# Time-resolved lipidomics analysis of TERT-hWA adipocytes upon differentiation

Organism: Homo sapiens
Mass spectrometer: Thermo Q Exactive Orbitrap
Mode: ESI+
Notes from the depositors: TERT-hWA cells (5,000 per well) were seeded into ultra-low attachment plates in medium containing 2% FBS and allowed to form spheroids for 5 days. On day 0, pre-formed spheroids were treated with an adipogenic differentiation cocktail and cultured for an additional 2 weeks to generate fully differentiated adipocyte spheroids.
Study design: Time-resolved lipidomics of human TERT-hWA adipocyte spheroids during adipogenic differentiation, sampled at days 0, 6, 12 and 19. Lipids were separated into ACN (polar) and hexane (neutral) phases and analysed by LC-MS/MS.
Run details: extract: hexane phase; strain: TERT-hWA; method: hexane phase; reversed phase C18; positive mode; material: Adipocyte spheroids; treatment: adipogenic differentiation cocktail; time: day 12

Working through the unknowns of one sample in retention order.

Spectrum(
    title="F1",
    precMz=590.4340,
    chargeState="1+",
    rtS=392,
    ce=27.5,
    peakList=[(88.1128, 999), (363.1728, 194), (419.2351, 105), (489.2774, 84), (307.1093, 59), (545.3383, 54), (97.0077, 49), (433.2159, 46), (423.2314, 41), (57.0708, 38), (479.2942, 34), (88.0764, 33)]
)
Low-mass fragments fit 88.1128 C5H14N+. Tentative formulas, best first: C35H61NO4P+ (53% of fragment height). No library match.

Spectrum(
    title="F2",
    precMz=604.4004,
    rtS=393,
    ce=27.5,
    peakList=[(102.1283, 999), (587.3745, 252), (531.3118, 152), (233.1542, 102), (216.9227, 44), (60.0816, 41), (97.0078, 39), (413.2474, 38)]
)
Low-mass fragments fit 102.1283 C6H16N+. Formula: undetermined. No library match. The spectrum may be mixed.

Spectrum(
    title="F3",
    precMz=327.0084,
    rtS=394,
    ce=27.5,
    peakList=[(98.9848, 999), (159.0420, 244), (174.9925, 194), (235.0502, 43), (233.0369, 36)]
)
Ion formula probably C9H19Cl3O4P+.

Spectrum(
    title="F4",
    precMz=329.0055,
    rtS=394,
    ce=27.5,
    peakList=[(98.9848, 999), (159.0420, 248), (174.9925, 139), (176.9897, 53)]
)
Ion formula probably C9H19Cl3O4P+. What was isolated is the M+2 isotope of that ion.

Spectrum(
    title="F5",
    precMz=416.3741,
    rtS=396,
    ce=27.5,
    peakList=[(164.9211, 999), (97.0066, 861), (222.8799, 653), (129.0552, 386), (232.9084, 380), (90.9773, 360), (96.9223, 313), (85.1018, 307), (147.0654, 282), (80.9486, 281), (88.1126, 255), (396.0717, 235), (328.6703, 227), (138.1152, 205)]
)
Ion formula probably C24H50NO4+. A better scan would help confirm this. Much of the strong signal is not assigned to this ion.

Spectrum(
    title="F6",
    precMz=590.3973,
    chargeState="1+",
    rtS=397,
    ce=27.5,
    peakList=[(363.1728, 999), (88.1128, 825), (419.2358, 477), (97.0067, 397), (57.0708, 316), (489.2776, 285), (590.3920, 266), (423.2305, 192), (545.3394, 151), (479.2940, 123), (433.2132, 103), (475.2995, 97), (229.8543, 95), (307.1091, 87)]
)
Mass differences fit C2H7N to 545.3394. Low-mass fragments fit 88.1128 C5H14N+, 57.0708 C4H9+. Formula: undetermined. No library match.

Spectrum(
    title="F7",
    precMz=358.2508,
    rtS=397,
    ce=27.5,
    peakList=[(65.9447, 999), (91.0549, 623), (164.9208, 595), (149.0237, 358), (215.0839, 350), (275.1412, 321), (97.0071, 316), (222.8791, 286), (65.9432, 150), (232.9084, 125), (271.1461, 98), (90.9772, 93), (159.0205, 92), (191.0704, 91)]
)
Low-mass fragments fit 91.0549 C7H7+. Possible markers: 91.0549 (benzyl or tropylium). Formula: undetermined. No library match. The spectrum may be mixed.

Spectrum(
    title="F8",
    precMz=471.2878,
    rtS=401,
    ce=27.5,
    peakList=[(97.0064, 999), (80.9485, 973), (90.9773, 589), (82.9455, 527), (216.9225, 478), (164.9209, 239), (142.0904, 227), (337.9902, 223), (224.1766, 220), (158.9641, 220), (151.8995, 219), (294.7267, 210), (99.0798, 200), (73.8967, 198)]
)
The ion is C27H44KO4+. This ion alone may not settle the call. Much of the strong signal is not assigned to this ion.
